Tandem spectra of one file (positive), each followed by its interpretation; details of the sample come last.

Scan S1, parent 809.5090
211.1449 | 288 <C11H19N2O2+>
229.1550 | 525 <C11H21N2O3+>
280.1695 | 286 <C19H22NO+>
284.1949 | 266 <C12H24N6O2+•>
298.1746 | 888
316.1862 | 440 <C14H26N3O5+>
381.2473 | 301
526.3209 | 999 <C20H44N7O9+>
527.3281 | 326
581.3633 | 524 <C23H49N8O9+>
ID: Best ion formula, uncertain: C39H69N8O10+. Estimated probability 0.58. RT = 268 s

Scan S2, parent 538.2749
120.0942 | 73
143.1221 | 60
148.0063 | 999 <C4H6NO3S+>
243.1195 | 60
381.2168 | 63
393.2410 | 74
413.2630 | 123
502.2614 | 154
503.2405 | 72
520.2670 | 67
ID: Best ion formula, uncertain: C26H45NNaO7S+. Likely class: Steroids and steroid derivatives. Estimated probability 0.84. RT = 270 s

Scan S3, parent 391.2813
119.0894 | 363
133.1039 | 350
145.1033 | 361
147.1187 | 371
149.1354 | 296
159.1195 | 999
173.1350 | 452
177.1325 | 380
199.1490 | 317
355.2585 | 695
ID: Ion formula C24H39O4+; adduct and structure open. This scan alone may not settle the call. Some main peaks are unassigned, so the spectrum may be mixed. RT = 309 s

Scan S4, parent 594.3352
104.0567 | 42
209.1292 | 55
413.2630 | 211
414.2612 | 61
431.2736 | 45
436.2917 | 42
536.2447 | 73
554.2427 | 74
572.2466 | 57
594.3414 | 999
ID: Ion formula C33H49NNaO7+; adduct and structure open. This scan alone may not settle the call. RT = 313 s

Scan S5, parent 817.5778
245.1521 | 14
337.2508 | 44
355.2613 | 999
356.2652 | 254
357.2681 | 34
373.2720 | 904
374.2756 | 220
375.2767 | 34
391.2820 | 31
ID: Ion formula C48H81O10+; adduct and structure open. This scan alone may not settle the call. RT = 323 s

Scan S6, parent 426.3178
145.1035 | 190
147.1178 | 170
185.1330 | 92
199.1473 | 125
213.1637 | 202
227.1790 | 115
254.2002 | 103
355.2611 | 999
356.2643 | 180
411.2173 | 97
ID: Ion formula C24H44NO5+; adduct and structure open. This scan alone may not settle the call. RT = 325 s

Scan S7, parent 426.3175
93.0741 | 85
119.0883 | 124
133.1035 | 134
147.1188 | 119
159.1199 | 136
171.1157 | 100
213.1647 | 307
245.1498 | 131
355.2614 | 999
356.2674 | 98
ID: Ion formula C24H44NO5+; adduct and structure open. This scan alone may not settle the call. RT = 327 s

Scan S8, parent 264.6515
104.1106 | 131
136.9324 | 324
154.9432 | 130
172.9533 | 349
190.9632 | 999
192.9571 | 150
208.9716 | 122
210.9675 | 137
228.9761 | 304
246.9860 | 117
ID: Reads as inorganic or metal-containing ion. Estimated probability 0.65. RT = 368 s

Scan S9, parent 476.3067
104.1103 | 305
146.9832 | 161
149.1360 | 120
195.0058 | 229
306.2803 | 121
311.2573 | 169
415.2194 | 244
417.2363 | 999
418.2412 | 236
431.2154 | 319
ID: Tentatively the lipid LPC O-14:0 (C22H48NO6P, [M+Na]+). RT = 369 s

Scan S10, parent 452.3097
86.1014 | 223
104.1114 | 521
105.1134 | 32
125.0033 | 545
166.0631 | 47 <C5H13NO3P+>
181.0275 | 380
184.0743 | 999 <C5H15NO4P+>
185.0779 | 81
240.0992 | 170 <C8H19NO5P+>
452.3113 | 133 <precursor>
ID: C22H47NO6P+; most likely C22H46NO6P as [M+H]+. No structure assigned. Likely class: Glycerophospholipids. This scan alone may not settle the call. Estimated probability 0.90. RT = 371 s

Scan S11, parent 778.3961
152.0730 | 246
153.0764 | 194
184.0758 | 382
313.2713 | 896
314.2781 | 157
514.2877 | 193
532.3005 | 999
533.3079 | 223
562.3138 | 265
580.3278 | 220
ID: No formula scored well. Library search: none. RT = 373 s

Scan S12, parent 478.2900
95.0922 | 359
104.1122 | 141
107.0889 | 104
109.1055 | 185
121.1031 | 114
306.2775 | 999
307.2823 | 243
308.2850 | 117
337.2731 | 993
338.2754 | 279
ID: Ion formula C23H45NO7P+; adduct and structure open. RT = 374 s

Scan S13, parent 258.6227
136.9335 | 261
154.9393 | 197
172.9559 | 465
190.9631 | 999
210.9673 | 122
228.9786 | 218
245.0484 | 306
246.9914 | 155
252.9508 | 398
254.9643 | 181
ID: Reads as inorganic or metal-containing ion. This scan alone may not settle the call. Estimated probability 0.72. RT = 374 s

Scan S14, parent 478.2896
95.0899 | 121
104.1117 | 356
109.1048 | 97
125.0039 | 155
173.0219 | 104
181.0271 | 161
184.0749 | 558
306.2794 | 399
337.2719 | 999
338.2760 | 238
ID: Ion formula C23H45NO7P+; adduct and structure open. RT = 379 s

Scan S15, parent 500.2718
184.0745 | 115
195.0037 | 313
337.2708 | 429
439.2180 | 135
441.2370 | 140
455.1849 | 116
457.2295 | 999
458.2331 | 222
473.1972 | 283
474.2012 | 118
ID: Ion formula C23H44NNaO7P+; adduct and structure open. RT = 380 s

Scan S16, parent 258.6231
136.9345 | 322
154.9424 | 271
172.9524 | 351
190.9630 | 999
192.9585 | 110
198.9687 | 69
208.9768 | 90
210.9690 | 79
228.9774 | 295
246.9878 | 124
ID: Reads as inorganic or metal-containing ion. Estimated probability 0.80. RT = 381 s

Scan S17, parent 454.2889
104.1114 | 80
184.0752 | 118 <C12H10NO+>
239.2323 | 66
257.2498 | 139
282.2820 | 202
283.2835 | 61
311.2549 | 114
313.2729 | 999 <C19H37O3+>
314.2761 | 209
351.1747 | 63
ID: Ion formula C21H45NO7P+; adduct and structure open. This scan alone may not settle the call. Estimated probability 0.97. RT = 385 s

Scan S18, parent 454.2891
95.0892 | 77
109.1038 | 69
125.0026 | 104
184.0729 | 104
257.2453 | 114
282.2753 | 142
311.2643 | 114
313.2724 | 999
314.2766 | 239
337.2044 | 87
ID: Ion formula C21H45NO7P+; adduct and structure open. This scan alone may not settle the call. RT = 387 s

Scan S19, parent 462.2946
109.1048 | 54
125.0025 | 59
135.1192 | 70
155.0125 | 93
180.1709 | 57
184.0736 | 88 <C5H15NO4P+>
290.2841 | 999 <C20H36N+>
291.2836 | 242
308.2932 | 421
309.2983 | 70
ID: Likely the lipid LPE O-18:3 (C23H44NO6P, [M+H]+). This scan alone may not settle the call. Estimated probability 0.77. RT = 391 s

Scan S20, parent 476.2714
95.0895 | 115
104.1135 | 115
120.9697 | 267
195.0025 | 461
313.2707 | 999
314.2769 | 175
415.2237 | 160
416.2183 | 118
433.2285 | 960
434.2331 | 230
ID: Best ion formula, uncertain: C21H44NNaO7P+. This scan alone may not settle the call. RT = 394 s

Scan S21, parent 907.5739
104.1097 | 552
313.2722 | 625
314.2725 | 213
416.3291 | 186 <C23H47NO3P+>
436.2786 | 235
454.2867 | 999
455.2905 | 413
496.3341 | 405
497.3342 | 175
518.3205 | 409
ID: Best ion formula, uncertain: C42H89N2O14P2+. This scan alone may not settle the call. Estimated probability 0.72. RT = 394 s

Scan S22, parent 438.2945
84.0862 | 72
98.9889 | 88
155.0102 | 50 <C3H8O5P+>
184.0733 | 65 <C5H15NO4P+>
187.0232 | 52
215.0625 | 55
266.2852 | 999 <C18H36N+>
267.2895 | 219
284.2918 | 340
438.2972 | 56 <precursor>
ID: C21H45NO6P+; most likely C21H44NO6P as [M+H]+. No structure assigned. This scan alone may not settle the call. Estimated probability 0.75. RT = 398 s

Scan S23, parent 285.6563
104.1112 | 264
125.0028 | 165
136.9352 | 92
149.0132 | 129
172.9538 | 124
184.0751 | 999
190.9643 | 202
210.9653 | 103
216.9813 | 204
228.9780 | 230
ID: Reads as inorganic or metal-containing ion. This scan alone may not settle the call. Estimated probability 0.74. RT = 399 s

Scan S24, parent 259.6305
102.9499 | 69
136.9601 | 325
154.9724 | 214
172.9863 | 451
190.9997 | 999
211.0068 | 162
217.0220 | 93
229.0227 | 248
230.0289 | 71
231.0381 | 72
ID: Reads as inorganic or metal-containing ion. This scan alone may not settle the call. Estimated probability 0.78. RT = 402 s

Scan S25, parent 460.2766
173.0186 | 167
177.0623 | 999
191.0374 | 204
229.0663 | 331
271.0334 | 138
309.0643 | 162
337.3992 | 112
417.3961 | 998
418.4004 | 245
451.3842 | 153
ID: Ion formula C21H44NNaO6P+; adduct and structure open. This scan alone may not settle the call. RT = 404 s

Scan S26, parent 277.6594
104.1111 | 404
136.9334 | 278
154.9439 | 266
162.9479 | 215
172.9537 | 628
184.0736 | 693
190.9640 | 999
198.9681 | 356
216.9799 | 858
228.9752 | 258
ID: Reads as inorganic or metal-containing ion. Estimated probability 0.80. RT = 408 s

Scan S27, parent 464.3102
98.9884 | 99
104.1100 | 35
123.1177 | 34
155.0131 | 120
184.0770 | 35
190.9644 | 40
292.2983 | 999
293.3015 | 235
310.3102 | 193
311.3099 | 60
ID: Ion formula C23H47NO6P+; adduct and structure open. This scan alone may not settle the call. RT = 410 s

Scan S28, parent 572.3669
86.1018 | 34
98.9916 | 31
104.1113 | 219
146.9870 | 38
184.0745 | 999 <C5H15NO4P+>
185.0772 | 49
258.1136 | 36
313.2712 | 192
443.2497 | 87
572.3723 | 81 <precursor>
ID: Tentatively the lipid LPC 22:4 (C30H54NO7P, [M+H]+). Estimated probability 0.69. RT = 411 s

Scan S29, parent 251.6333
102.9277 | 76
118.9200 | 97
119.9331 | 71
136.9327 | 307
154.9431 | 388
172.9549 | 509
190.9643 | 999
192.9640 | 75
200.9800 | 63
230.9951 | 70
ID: Reads as inorganic or metal-containing ion. Estimated probability 0.80. RT = 411 s

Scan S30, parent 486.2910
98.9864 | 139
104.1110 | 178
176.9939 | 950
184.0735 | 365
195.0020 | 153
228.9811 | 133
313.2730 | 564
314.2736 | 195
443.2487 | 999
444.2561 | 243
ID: Ion formula C23H46NNaO6P+; adduct and structure open. RT = 412 s

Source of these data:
Source: Mus musculus
Instrument: maXis 4G
Material: stomach
Extract: methanol-water (7:3)
Treatment: PLT bile acid gavage
Project: Bile acids gavage experiment
Tags: bile acids, mice
Accession: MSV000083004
